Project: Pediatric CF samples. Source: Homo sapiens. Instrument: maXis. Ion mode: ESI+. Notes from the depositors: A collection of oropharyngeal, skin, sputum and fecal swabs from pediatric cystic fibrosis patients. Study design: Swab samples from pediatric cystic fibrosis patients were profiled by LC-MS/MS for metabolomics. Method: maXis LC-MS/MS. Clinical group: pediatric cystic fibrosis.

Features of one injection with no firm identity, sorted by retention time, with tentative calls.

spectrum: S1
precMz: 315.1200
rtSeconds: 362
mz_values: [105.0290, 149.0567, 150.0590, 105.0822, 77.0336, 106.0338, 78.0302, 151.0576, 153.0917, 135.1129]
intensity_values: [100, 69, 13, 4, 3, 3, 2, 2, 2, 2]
Tentative composition C18H19O5+. A better scan would help confirm this. Much of the strong signal is not assigned to this ion.

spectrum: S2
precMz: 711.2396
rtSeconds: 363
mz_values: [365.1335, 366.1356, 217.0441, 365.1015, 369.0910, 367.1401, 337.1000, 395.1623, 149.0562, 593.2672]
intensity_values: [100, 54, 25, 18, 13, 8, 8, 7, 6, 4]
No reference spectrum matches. Ranked ion formulas (unconfirmed): C26H44N2NaO19+ (score 0.28, explains 91%).

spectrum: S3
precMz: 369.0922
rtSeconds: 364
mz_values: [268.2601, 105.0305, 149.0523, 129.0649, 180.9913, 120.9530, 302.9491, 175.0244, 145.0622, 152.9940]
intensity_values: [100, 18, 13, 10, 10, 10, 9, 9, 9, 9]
Tentative composition C18H18NaO7+. A better scan would help confirm this. Much of the strong signal is not assigned to this ion.

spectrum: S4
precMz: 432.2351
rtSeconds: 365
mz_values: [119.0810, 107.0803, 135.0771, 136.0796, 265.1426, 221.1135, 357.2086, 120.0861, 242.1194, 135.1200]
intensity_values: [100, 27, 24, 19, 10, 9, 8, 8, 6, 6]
The ion is C24H34NO6+. A better scan would help confirm this. Much of the strong signal is not assigned to this ion.

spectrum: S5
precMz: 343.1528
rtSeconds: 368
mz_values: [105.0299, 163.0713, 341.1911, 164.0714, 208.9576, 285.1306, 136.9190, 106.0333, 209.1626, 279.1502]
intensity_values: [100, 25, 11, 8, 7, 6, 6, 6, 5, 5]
Tentative composition C20H23O5+. Much of the strong signal is not assigned to this ion.

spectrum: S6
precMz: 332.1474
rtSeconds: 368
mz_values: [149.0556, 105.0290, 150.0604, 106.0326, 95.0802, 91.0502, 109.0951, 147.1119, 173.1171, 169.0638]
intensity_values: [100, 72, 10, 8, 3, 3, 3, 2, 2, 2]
Tentative composition C18H22NO5+. A better scan would help confirm this. Much of the strong signal is not assigned to this ion.

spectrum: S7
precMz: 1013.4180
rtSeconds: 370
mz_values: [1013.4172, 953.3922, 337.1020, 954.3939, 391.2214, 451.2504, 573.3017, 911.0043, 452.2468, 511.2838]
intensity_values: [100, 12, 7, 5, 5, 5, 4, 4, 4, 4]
Tentative composition C46H70NaO23+. A better scan would help confirm this. (p = 0.69)

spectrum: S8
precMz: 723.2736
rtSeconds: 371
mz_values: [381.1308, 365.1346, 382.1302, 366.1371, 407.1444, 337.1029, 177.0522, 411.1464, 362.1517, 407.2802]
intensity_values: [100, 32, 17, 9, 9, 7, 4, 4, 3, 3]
Tentative composition C40H44NaO11+. A better scan would help confirm this. (p = 0.77)

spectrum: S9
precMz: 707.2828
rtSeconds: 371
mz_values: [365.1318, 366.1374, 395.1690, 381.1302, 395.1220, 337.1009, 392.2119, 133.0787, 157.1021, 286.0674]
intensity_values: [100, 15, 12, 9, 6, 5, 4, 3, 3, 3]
Tentative composition C40H44NaO10+. A better scan would help confirm this. (p = 0.80)

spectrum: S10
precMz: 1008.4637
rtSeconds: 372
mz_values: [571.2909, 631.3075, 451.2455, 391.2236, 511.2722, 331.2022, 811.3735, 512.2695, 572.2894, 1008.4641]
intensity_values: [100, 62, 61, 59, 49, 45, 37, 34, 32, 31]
Tentative composition C46H74NO23+. This ion alone may not settle the call. (p = 0.67)

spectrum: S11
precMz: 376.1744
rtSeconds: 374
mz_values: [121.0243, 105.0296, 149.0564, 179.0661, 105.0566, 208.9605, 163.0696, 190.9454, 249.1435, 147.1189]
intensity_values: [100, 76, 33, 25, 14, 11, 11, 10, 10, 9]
The ion is C20H26NO6+. A better scan would help confirm this. Much of the strong signal is not assigned to this ion.

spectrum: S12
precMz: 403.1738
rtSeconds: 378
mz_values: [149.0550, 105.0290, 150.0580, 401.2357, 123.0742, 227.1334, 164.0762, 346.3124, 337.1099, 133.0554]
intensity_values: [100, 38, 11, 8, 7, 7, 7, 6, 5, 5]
Tentative composition C22H27O7+. Much of the strong signal is not assigned to this ion.

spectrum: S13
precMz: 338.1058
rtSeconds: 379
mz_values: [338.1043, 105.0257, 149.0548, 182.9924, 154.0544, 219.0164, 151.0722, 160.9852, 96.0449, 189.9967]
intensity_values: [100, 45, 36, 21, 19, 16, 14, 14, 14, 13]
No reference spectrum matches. No formula scored well. Small ions: 96.0449 C5H6NO+.

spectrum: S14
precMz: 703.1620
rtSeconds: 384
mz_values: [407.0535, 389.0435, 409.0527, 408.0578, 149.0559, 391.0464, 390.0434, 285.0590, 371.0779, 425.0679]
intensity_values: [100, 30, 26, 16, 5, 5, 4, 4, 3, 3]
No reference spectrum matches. Ranked ion formulas (unconfirmed): C28H35N2O17S+ (score 0.35, explains 97%).

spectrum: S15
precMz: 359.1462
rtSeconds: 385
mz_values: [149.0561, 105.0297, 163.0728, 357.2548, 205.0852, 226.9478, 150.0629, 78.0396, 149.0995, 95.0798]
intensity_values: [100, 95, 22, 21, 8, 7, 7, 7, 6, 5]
Tentative composition C18H24NaO6+. (p = 0.57).
Ranked candidates for C18H24O6 [M+Na]+: 2-[2-[2-(2-prop-2-ynoxyethoxy)ethoxy]ethoxy]ethyl benzoate, C#CCOCCOCCOCCOCCOC(=O)c1ccccc1, p=0.24 | 2-[3-(acetyloxymethyl)-3-methylpentanoyl]oxyethyl benzoate, CCC(C)(COC(C)=O)CC(=O)OCCOC(=O)c1ccccc1, p=0.03 | something else, p=0.73

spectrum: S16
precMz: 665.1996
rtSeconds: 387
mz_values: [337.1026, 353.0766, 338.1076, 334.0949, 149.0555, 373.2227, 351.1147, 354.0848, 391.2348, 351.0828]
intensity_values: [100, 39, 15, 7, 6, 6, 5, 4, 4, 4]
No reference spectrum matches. Ranked ion formulas (unconfirmed): C26H37N2O18+ (score 0.13, explains 94%).

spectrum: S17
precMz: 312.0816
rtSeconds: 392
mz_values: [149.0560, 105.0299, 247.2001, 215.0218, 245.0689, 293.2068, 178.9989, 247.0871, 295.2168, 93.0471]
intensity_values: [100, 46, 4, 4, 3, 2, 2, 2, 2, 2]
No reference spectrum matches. Ranked ion formulas (unconfirmed): C12H14N3O7+ (score 0.61, explains 59%). The first would be C12H13N3O7 as [M+H]+.

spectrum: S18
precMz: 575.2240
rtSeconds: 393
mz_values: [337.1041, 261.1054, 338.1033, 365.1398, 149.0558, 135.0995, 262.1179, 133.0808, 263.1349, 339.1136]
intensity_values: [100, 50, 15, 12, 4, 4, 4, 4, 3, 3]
Tentative composition C31H36NaO9+. (p = 0.60)

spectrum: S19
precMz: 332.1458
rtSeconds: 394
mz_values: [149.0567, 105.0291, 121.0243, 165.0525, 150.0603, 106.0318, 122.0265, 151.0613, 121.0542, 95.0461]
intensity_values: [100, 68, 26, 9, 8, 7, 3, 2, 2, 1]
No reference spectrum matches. No formula scored well.

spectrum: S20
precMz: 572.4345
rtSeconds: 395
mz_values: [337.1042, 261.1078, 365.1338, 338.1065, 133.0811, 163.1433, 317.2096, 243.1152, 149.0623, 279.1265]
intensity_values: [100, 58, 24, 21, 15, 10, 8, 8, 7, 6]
Tentative composition C28H62NO10+. This spectrum alone may not be enough to confirm it. Much of the strong signal is not assigned to this ion.

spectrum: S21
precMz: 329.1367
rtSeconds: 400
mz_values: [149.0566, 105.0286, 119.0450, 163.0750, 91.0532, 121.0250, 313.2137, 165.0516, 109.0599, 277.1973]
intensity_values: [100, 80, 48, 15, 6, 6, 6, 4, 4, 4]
The ion is C19H21O5+. A better scan would help confirm this. Much of the strong signal is not assigned to this ion.

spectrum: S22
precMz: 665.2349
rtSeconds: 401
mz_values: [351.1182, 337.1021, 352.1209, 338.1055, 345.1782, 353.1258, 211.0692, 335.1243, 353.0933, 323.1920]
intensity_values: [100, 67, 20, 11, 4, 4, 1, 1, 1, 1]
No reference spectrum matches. Ranked ion formulas (unconfirmed): C25H42N2NaO17+ (score 0.12, explains 100%).

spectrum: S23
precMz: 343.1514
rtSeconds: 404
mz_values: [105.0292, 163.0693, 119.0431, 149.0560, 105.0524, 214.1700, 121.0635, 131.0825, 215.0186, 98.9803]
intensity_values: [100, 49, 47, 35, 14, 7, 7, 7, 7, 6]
The ion is C20H23O5+. Much of the strong signal is not assigned to this ion.

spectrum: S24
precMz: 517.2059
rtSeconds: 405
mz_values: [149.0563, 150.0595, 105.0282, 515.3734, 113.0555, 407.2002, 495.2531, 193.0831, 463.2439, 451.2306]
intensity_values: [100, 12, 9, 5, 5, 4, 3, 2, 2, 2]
Tentative composition C27H33O10+. A better scan would help confirm this. Much of the strong signal is not assigned to this ion.

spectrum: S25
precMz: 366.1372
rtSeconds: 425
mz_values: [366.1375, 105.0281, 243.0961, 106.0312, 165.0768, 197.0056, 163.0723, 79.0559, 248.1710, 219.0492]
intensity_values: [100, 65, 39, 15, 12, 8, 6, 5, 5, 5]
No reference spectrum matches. No formula scored well.

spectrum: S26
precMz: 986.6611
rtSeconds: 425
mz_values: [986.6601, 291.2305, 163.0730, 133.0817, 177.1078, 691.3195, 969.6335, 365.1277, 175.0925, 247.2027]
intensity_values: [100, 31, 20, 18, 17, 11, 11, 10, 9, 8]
Tentative composition C49H96NO18+. A better scan would help confirm this.

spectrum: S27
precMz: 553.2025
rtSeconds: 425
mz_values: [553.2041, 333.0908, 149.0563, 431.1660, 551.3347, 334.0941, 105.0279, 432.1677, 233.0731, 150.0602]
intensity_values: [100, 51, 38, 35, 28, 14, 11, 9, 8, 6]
Tentative composition C28H34NaO10+. A better scan would help confirm this.

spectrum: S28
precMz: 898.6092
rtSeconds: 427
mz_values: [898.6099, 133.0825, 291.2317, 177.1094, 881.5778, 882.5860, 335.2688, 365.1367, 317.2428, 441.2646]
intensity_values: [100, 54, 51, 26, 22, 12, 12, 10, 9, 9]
Tentative composition C45H88NO16+. A better scan would help confirm this.

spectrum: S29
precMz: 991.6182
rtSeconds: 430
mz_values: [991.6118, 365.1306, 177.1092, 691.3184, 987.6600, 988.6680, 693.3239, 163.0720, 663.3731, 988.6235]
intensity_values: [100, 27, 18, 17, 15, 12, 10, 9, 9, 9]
Tentative composition C49H92NaO18+. This ion alone may not settle the call.

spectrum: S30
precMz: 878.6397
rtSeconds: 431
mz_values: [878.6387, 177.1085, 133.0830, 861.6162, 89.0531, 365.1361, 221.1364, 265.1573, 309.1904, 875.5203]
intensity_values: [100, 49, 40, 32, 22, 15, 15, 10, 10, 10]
Tentative composition C43H92NO16+.
